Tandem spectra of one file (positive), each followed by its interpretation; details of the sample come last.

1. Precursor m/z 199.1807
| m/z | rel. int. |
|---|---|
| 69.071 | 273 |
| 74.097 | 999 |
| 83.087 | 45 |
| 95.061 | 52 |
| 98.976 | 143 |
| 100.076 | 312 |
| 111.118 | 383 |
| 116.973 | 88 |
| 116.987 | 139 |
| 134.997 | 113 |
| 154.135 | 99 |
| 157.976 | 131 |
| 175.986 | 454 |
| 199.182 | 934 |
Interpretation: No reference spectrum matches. No confident formula. Low-mass fragments fit 154.135 C8H16N3+, 111.118 C8H15+, 100.076 C5H10NO+. tR 2414 s.

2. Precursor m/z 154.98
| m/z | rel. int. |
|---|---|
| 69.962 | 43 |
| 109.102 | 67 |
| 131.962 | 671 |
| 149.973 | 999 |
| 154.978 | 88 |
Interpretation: Reads as inorganic or metal-containing ion. Estimated probability 0.80. tR 2415 s.

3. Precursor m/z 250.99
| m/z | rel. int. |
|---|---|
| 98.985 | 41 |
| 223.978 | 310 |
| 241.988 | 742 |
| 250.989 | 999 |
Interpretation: Reads as inorganic or metal-containing ion. Estimated probability 0.80. tR 2417 s.

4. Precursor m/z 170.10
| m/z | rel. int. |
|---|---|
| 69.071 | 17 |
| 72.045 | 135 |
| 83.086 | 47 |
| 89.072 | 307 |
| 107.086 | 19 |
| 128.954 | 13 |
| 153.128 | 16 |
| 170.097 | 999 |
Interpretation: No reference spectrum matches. No confident formula. Low-mass fragments fit 107.086 C8H11+, 83.086 C6H11+. tR 2417 s.

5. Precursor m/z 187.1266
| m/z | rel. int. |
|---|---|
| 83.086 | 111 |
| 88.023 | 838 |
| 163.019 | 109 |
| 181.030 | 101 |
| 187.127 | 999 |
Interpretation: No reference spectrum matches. No confident formula. Low-mass fragments fit 83.086 C6H11+. tR 2420 s.

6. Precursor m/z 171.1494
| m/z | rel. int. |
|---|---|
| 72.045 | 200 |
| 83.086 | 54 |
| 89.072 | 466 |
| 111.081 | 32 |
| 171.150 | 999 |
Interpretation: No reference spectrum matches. No confident formula. Low-mass fragments fit 111.081 C7H11O+, 89.072 C3H9N2O+, 83.086 C6H11+. tR 2421 s.

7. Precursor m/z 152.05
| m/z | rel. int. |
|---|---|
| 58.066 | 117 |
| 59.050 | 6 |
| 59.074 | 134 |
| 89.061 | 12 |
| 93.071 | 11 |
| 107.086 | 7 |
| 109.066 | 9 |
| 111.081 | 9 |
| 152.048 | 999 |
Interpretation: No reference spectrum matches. No confident formula. Low-mass fragments fit 89.061 C4H9O2+. tR 2426 s.

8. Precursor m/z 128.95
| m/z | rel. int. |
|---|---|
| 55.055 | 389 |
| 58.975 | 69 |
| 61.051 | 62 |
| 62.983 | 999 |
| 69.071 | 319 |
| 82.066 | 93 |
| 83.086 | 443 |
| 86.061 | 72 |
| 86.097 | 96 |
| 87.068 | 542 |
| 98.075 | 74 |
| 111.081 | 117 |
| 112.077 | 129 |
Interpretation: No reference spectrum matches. No confident formula. tR 2429 s.

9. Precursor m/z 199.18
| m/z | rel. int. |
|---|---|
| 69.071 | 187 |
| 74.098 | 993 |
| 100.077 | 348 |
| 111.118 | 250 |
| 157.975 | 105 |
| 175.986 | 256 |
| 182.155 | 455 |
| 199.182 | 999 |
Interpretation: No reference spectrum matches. No confident formula. Low-mass fragments fit 111.118 C8H15+, 100.077 C5H10NO+. tR 2430 s.

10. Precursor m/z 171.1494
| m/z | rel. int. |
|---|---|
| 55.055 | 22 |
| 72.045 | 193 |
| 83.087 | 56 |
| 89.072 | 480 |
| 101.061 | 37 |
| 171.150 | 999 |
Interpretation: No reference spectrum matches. No confident formula. Low-mass fragments fit 89.072 C3H9N2O+, 83.087 C6H11+. tR 2432 s.

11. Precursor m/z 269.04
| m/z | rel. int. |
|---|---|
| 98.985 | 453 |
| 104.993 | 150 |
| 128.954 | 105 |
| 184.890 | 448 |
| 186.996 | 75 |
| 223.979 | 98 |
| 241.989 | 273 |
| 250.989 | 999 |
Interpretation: Reads as inorganic or metal-containing ion. Estimated probability 0.65. tR 2434 s.

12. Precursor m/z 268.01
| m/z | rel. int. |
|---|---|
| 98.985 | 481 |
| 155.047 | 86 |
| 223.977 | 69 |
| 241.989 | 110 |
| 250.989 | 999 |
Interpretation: Reads as inorganic or metal-containing ion. Estimated probability 0.80. tR 2435 s.

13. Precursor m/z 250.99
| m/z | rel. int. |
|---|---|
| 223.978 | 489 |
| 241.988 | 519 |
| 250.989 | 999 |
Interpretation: Reads as inorganic or metal-containing ion. Estimated probability 0.80. tR 2438 s.

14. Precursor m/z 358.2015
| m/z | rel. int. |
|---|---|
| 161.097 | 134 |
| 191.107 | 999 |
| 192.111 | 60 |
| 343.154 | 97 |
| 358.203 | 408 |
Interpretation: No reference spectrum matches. No confident formula. tR 2439 s.

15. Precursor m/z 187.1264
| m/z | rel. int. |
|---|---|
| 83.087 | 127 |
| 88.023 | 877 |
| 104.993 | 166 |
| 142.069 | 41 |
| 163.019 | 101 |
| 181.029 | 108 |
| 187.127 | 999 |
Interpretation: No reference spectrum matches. No confident formula. tR 2441 s.

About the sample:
Organism or sample type: Avena barbata
MS platform: Q Exactive
Preparation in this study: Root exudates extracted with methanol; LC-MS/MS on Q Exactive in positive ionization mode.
Sample: material: root exudate; extract: methanol; setting: hydroponic culture; time: 12 weeks; method: positive mode, MS/MS, Q Exactive
Title: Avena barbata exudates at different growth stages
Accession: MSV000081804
